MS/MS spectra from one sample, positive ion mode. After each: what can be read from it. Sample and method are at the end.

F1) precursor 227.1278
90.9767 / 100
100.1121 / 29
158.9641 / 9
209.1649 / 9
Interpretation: Ion formula C12H19O4+; adduct and structure open. This scan alone may not settle the call. Much of the strong signal is not assigned to this ion. Observed at 629 s.

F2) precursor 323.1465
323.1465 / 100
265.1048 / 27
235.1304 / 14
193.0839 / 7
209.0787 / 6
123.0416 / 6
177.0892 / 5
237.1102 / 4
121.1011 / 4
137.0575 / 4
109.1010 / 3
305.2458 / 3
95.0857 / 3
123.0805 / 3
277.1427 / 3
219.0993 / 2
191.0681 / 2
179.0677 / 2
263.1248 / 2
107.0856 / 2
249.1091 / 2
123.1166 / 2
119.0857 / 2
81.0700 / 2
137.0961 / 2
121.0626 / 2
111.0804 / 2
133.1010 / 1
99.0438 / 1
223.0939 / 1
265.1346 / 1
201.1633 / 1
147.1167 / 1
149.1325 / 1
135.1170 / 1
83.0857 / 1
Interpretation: Ion C15H24NaO6+, likely [M+Na]+ of C15H24O6; structure open. Observed at 633 s.
Fragment ions: 81.0700 = C6H9+ | 83.0857 = C6H11+ | 95.0857 = C7H11+ | 99.0438 = C5H7O2+ | 107.0856 = C8H11+ | 109.1010 = C8H13+ | 111.0804 = C7H11O+ | 119.0857 = C9H11+ | 121.0626 = C6H10NaO+ | 121.1011 = C9H13+ | 123.0416 = C5H8NaO2+ | 123.1166 = C9H15+ | 133.1010 = C10H13+ | 135.1170 = C10H15+ | 137.0575 = C6H10NaO2+ | 137.0961 = C9H13O+ | 147.1167 = C11H15+ | 149.1325 = C11H17+ | 177.0892 = C9H14NaO2+ | 179.0677 = C8H12NaO3+ | 191.0681 = C9H12NaO3+ | 193.0839 = C9H14NaO3+ | 209.0787 = C9H14NaO4+ | 219.0993 = C11H16NaO3+ | 223.0939 = C10H16NaO4+ | 235.1304 = C12H20NaO3+ (C3H4O3 lost) | 237.1102 = C11H18NaO4+ (C4H6O2 lost) | 249.1091 = C12H18NaO4+ (C3H6O2 lost) | 263.1248 = C13H20NaO4+ (C2H4O2 lost) | 265.1048 = C12H18NaO5+ (C3H6O lost) | 323.1465 = C15H24NaO6+ precursor

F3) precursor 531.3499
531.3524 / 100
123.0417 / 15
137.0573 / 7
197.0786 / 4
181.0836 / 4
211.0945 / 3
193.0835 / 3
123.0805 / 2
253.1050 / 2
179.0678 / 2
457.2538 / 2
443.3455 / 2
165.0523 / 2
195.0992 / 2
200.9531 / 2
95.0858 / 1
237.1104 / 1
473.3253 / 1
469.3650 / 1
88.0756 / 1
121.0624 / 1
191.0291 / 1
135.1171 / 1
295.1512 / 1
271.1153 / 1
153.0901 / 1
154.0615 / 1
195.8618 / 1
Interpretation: Tentatively CCCCCCCCCCCC(=O)OCCOCCOCCOCCOCCOCCOCCO or a related isomer (C26H52O9, [M+Na]+). Another ion of the same compound would help confirm this. Observed at 638 s.
Fragment ions: 95.0858 = C7H11+ | 121.0624 = C6H10NaO+ | 123.0417 = C5H8NaO2+ | 135.1171 = C10H15+ | 137.0573 = C6H10NaO2+ | 181.0836 = C8H14NaO3+ | 195.0992 = C9H16NaO3+ | 197.0786 = C8H14NaO4+ | 211.0945 = C9H16NaO4+ | 271.1153 = C11H20NaO6+ | 531.3524 = C26H52NaO9+ precursor

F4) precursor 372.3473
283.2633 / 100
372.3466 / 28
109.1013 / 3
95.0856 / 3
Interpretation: Tentatively 2-hexadecanoyloxyethyl-(2-hydroxyethyl)-dimethylazanium, CCCCCCCCCCCCCCCC(=O)OCC[N+](C)(C)CCO or a related isomer (C22H46NO3, [M]+). Observed at 633 s.
Chance of each structure for C22H46NO3 [M]+: 2-hexadecanoyloxyethyl-(2-hydroxyethyl)-dimethylazanium, CCCCCCCCCCCCCCCC(=O)OCC[N+](C)(C)CCO (68%) | something else (32%)
Fragment ions: 283.2633 = C18H35O2+ (C4H11NO lost) | 372.3466 = C22H46NO3+ precursor

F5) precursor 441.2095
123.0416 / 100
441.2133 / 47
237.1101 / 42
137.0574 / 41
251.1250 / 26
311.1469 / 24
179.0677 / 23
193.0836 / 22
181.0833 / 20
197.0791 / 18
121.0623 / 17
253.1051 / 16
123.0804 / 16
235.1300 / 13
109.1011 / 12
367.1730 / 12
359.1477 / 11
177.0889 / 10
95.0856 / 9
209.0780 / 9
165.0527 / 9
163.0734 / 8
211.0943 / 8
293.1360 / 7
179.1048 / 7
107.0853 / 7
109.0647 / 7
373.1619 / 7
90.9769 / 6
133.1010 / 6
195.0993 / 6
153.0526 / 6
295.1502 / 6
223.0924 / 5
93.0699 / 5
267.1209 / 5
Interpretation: Ion C20H34NaO9+, likely [M+Na]+ of C20H34O9; structure open. Observed at 634 s.
Fragment ions: 93.0699 = C7H9+ | 95.0856 = C7H11+ | 107.0853 = C8H11+ | 109.0647 = C7H9O+ | 109.1011 = C8H13+ | 121.0623 = C6H10NaO+ | 123.0416 = C5H8NaO2+ | 133.1010 = C10H13+ | 137.0574 = C6H10NaO2+ | 153.0526 = C6H10NaO3+ | 163.0734 = C8H12NaO2+ | 165.0527 = C7H10NaO3+ | 177.0889 = C9H14NaO2+ | 179.0677 = C8H12NaO3+ | 179.1048 = C9H16NaO2+ | 181.0833 = C8H14NaO3+ | 193.0836 = C9H14NaO3+ | 195.0993 = C9H16NaO3+ | 197.0791 = C8H14NaO4+ | 209.0780 = C9H14NaO4+ | 211.0943 = C9H16NaO4+ | 235.1300 = C12H20NaO3+ | 237.1101 = C11H18NaO4+ | 251.1250 = C12H20NaO4+ | 253.1051 = C11H18NaO5+ | 267.1209 = C12H20NaO5+ | 293.1360 = C14H22NaO5+ | 311.1469 = C14H24NaO6+ | 367.1730 = C17H28NaO7+ (C3H6O2 lost) | 441.2133 = C20H34NaO9+ precursor

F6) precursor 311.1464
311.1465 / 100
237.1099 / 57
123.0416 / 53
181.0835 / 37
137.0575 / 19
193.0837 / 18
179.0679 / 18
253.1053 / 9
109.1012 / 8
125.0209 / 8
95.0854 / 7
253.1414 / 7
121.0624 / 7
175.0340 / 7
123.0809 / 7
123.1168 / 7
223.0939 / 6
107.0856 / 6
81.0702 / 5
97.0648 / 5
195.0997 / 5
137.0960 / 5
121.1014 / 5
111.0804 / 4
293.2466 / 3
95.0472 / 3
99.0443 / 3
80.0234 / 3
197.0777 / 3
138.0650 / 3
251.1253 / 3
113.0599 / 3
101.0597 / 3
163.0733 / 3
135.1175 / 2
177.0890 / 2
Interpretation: Ion C14H24NaO6+, likely [M+Na]+ of C14H24O6; structure open. Observed at 639 s.
Fragment ions: 81.0702 = C6H9+ | 95.0472 = C4H8NaO+ | 95.0854 = C7H11+ | 97.0648 = C6H9O+ | 99.0443 = C5H7O2+ | 101.0597 = C5H9O2+ | 107.0856 = C8H11+ | 109.1012 = C8H13+ | 111.0804 = C7H11O+ | 113.0599 = C6H9O2+ | 121.0624 = C6H10NaO+ | 121.1014 = C9H13+ | 123.0416 = C5H8NaO2+ | 123.1168 = C9H15+ | 125.0209 = C4H6NaO3+ | 135.1175 = C10H15+ | 137.0575 = C6H10NaO2+ | 137.0960 = C9H13O+ | 163.0733 = C8H12NaO2+ | 177.0890 = C9H14NaO2+ | 179.0679 = C8H12NaO3+ | 181.0835 = C8H14NaO3+ | 193.0837 = C9H14NaO3+ | 195.0997 = C9H16NaO3+ | 197.0777 = C8H14NaO4+ | 223.0939 = C10H16NaO4+ (C4H8O2 lost) | 237.1099 = C11H18NaO4+ (C3H6O2 lost) | 251.1253 = C12H20NaO4+ (C2H4O2 lost) | 253.1053 = C11H18NaO5+ (C3H6O lost) | 253.1414 = C12H22NaO4+ (C2H2O2 lost) | 311.1465 = C14H24NaO6+ precursor

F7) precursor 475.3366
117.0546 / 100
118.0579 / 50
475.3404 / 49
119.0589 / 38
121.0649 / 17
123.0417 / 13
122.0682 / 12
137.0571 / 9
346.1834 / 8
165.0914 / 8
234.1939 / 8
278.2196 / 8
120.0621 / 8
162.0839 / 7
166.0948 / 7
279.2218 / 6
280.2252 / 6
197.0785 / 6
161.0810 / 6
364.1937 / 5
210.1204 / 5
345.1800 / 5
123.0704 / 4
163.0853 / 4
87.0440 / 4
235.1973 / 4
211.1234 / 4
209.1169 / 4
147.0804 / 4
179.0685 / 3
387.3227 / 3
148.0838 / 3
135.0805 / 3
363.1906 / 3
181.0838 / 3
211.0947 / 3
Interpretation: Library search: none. No formula scored well. Low-mass fragments fit 165.0914 C10H13O2+, 161.0810 C7H13O4+, 121.0649 C8H9O+, 117.0546 C5H9O3+. Observed at 646 s.

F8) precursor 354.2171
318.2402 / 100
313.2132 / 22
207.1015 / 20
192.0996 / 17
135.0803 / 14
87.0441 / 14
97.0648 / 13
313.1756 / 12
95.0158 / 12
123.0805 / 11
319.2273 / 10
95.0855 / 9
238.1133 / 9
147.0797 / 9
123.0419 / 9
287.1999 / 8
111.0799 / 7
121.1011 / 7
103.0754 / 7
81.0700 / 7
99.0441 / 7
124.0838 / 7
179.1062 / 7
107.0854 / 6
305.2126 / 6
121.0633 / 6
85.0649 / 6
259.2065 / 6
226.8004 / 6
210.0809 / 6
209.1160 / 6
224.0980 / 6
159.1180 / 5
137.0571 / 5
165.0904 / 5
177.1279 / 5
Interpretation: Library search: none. No formula scored well. Neutral losses: HCl to 318.2402. Low-mass fragments fit 135.0803 C9H11O+, 121.1011 C9H13+, 107.0854 C8H11+, 103.0754 C5H11O2+, 99.0441 C5H7O2+, 97.0648 C6H9O+, 95.0855 C7H11+, 87.0441 C4H7O2+, 85.0649 C5H9O+, 81.0700 C6H9+. Observed at 631 s.

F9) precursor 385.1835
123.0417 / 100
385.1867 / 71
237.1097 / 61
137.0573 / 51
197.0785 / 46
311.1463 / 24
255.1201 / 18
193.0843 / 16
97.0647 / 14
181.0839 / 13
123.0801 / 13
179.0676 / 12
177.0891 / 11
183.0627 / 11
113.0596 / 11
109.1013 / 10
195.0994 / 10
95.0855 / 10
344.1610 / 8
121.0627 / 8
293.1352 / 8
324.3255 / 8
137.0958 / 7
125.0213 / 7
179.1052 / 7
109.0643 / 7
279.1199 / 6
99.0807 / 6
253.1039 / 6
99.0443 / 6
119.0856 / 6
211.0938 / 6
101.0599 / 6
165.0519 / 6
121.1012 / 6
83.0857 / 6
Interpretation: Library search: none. Formula candidates: C17H30NaO8+ 0.32. Low-mass fragments fit 137.0958 C9H13O+, 121.1012 C9H13+, 119.0856 C9H11+, 113.0596 C6H9O2+, 109.1013 C8H13+, 101.0599 C5H9O2+, 99.0807 C6H11O+, 99.0443 C5H7O2+, 97.0647 C6H9O+, 95.0855 C7H11+, 83.0857 C6H11+. Observed at 631 s.

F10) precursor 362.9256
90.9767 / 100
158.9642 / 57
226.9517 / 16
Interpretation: Reads as salt cluster ion (C5H5O10Na6+). Observed at 647 s.

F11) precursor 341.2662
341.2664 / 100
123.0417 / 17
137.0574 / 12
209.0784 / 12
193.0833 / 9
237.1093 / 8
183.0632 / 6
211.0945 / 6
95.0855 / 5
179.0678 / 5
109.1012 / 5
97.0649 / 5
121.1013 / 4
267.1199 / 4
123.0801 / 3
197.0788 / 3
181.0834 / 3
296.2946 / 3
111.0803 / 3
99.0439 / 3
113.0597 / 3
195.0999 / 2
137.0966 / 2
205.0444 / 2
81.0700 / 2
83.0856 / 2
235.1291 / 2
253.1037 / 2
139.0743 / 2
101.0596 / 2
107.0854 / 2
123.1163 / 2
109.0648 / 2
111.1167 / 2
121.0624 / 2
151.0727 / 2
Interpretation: Tentatively Triethylene Glycol Monododecyl Ether, CCCCCCCCCCCCOCCOCCOCCO or a related isomer (C18H38O4, [M+Na]+). Another ion of the same compound would help confirm this. Observed at 641 s.
Fragment ions: 81.0700 = C6H9+ | 83.0856 = C6H11+ | 95.0855 = C7H11+ | 97.0649 = C6H9O+ | 99.0439 = C5H7O2+ | 101.0596 = C5H9O2+ | 107.0854 = C8H11+ | 109.0648 = C7H9O+ | 109.1012 = C8H13+ | 111.0803 = C7H11O+ | 111.1167 = C8H15+ | 113.0597 = C6H9O2+ | 121.1013 = C9H13+ | 123.1163 = C9H15+ | 137.0966 = C9H13O+ | 341.2664 = C18H38NaO4+ precursor

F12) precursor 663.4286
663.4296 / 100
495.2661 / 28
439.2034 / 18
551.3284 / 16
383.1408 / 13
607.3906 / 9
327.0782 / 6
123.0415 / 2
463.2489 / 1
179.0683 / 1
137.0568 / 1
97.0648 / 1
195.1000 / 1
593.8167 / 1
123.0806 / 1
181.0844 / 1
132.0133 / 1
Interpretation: Ion formula probably C32H64NaO12+. Another ion of the same compound would help confirm this. Observed at 634 s.

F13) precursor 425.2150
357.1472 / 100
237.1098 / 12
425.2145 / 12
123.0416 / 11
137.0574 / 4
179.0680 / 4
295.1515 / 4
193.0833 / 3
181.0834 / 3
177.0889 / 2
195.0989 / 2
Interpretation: Ion C20H34NaO8+, likely [M+Na]+ of C20H34O8; structure open. Much of the strong signal is not assigned to this ion. Observed at 633 s.

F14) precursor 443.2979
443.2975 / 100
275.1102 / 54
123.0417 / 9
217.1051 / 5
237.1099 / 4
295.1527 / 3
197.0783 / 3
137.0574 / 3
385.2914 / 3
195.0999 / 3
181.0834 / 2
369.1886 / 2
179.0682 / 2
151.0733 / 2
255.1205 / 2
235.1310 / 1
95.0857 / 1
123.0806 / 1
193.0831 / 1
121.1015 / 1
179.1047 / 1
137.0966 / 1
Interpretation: Ion C22H44NaO7+, likely [M+Na]+ of C22H44O7; structure open. Another ion of the same compound would help confirm this. Observed at 636 s.
Fragment ions: 123.0417 = C5H8NaO2+ | 137.0574 = C6H10NaO2+ | 195.0999 = C9H16NaO3+ | 197.0783 = C8H14NaO4+ | 217.1051 = C8H18NaO5+ | 275.1102 = C10H20NaO7+ | 443.2975 = C22H44NaO7+ precursor

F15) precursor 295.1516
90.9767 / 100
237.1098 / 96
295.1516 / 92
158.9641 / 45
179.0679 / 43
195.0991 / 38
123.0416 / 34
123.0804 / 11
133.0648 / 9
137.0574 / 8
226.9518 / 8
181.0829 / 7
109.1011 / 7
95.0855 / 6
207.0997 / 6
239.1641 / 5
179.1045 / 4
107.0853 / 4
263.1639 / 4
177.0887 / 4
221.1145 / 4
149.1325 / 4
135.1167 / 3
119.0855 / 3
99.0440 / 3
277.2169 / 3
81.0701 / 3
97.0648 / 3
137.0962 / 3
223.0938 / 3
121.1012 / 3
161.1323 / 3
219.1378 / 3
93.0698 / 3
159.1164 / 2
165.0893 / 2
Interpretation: Ion formula probably C14H24NaO5+. Observed at 630 s.
Fragment ions: 95.0855 = C7H11+ | 107.0853 = C8H11+ | 109.1011 = C8H13+ | 123.0416 = C5H8NaO2+ | 133.0648 = C9H9O+ | 137.0574 = C6H10NaO2+ | 179.0679 = C8H12NaO3+ | 179.1045 = C9H16NaO2+ | 181.0829 = C8H14NaO3+ | 195.0991 = C9H16NaO3+ | 207.0997 = C10H16NaO3+ (C4H8O2 lost) | 237.1098 = C11H18NaO4+ (C3H6O lost) | 295.1516 = C14H24NaO5+ precursor

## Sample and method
Source given for the study: environmental samples
MS platform: Q Exactive
Sample metadata: setting: dark incubation experiment; extract: PPL solid-phase extraction, methanol eluate; material: seawater dissolved organic matter extract
Project: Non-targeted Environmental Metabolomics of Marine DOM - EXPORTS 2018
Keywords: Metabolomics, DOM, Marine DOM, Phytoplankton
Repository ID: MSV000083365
